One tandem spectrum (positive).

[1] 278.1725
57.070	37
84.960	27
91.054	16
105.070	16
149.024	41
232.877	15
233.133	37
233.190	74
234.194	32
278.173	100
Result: Tentative composition C14H25NNaO3+. This ion alone may not settle the call. Retention time: 3.0 min.

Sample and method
Source given for the study: environmental samples
MS platform: Q Exactive
Preparation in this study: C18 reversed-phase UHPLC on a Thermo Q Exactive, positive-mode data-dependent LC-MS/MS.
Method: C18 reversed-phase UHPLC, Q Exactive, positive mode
Data set: EMP 500 Metabolomics
